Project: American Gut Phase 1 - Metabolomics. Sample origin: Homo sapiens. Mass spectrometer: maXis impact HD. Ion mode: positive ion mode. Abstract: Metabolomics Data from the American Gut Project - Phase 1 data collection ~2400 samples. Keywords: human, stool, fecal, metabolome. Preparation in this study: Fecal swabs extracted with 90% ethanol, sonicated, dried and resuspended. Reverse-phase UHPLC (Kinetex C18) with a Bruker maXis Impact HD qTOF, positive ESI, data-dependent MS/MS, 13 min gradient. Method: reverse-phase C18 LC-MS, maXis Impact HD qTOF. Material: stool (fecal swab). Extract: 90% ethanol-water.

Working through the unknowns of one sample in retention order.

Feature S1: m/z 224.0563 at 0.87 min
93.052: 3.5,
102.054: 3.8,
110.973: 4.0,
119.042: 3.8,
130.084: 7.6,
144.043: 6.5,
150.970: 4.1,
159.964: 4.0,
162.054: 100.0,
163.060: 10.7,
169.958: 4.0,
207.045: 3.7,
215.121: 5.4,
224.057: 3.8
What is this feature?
Likely formula C10H9NO5 ([M+H]+, ion C10H10NO5+). This scan alone may not settle the call. (p = 0.87).
Ranked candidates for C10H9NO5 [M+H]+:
- 0.36 2,3-dihydro-3,5-dihydroxy-2-oxo-3-indoleacetic acid, O=C(O)CC1(O)C(=O)Nc2ccc(O)cc21
- 0.04 CC1(OC(=O)O)CC2=CC(=O)C(=O)C=C2N1
- 0.03 4,6-dihydroxy-2-oxo-1,3-dihydroquinoline-4-carboxylic acid, O=C1CC(O)(C(=O)O)c2cc(O)ccc2N1
- 0.57 something else
Assigned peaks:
- 144.043: C9H6NO+ loss of CH4O4
- 162.054: C9H8NO2+ loss of CH2O3

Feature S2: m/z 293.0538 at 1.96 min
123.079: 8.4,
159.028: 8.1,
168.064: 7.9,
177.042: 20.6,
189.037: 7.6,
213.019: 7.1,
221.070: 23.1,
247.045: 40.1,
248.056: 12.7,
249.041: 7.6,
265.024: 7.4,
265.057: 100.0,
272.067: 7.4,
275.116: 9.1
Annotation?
Neutral losses: CO to 265.057.

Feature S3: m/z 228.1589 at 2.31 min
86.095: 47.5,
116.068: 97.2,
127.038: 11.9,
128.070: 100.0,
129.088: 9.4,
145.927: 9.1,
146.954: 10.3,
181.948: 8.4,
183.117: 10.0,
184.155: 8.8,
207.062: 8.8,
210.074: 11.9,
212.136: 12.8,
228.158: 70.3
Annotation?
Likely formula C12H21NO3 ([M+H]+, ion C12H22NO3+). This scan alone may not settle the call. (p = 0.74).
Assigned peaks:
- 86.095: C5H12N+ loss of C7H10O3
- 127.038: C6H7O3+ loss of C6H15N
- 128.070: C6H10NO2+ loss of C6H12O
- 228.158: precursor

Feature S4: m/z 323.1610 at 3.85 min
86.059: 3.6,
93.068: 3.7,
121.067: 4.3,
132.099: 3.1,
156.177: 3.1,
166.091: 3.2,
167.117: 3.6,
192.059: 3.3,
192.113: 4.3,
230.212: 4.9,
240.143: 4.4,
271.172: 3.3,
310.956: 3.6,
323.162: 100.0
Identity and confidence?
The ion is C19H24NaO3+. Another ion of the same compound would help confirm this.

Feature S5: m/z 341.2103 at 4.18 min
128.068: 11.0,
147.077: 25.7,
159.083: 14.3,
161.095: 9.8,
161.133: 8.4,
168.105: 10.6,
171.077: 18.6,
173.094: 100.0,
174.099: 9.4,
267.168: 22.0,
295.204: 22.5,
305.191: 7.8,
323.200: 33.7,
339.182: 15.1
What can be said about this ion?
Neutral losses: CH2O2 to 295.204.

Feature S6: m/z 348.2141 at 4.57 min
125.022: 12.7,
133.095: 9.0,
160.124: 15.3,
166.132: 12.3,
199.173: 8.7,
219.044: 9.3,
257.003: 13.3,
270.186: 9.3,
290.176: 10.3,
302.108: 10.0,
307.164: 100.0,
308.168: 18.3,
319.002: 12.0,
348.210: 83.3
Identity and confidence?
The ion is C18H31NNaO4+. Another ion of the same compound would help confirm this. Much of the strong signal is not assigned to this ion.

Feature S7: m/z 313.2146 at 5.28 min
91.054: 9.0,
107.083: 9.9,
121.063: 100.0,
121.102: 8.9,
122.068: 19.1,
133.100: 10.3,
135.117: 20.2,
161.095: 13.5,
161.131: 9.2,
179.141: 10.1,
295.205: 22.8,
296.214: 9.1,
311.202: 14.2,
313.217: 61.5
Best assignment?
Candidate ion formulas, none certain: C21H29O2+ 0.66. Under C21H29O2+: fragment formulas: 295.205 C21H27O+, 161.131 C12H17+, 161.095 C11H13O+, 133.100 C10H13+, 121.063 C8H9O+, 91.054 C7H7+.

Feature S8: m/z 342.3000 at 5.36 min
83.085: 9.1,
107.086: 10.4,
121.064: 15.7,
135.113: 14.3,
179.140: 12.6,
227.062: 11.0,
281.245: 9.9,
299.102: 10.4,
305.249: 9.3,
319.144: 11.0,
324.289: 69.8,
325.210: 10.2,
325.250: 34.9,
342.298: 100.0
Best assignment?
The ion is C20H40NO3+.

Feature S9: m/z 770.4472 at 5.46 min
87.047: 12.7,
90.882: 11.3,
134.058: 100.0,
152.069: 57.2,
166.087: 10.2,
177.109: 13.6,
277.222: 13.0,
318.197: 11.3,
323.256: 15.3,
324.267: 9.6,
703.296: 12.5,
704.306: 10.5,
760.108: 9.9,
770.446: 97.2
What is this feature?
Likely formula C43H63NO11 ([M+H]+, ion C43H64NO11+).

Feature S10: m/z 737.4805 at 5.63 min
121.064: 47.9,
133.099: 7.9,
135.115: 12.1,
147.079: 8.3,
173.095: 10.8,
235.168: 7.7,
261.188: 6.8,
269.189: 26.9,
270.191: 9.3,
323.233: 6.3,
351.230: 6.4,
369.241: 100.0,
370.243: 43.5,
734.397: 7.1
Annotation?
The ion at 369.241 would be the monomer if this is a proton-bound dimer. Small ions: 135.115 C10H15+.

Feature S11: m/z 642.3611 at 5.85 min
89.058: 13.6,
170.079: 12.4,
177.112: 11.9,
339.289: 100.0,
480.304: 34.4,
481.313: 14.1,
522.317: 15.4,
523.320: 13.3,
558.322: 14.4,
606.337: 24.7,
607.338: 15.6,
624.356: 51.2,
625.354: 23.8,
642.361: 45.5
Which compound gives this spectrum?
Neutral losses: 2 H2O to 606.337, C6H10O5 to 480.304.

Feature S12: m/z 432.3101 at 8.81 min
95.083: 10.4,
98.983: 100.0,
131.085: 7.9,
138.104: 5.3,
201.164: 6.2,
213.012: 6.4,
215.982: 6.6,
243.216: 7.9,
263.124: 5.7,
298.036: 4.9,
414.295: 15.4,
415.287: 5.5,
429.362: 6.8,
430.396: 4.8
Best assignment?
Best ion formula, uncertain: C26H42NO4+. Much of the strong signal is not assigned to this ion.

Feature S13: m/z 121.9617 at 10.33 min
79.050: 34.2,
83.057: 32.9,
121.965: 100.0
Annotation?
Reads as inorganic or metal-containing ion. This scan alone may not settle the call. (p = 0.54)
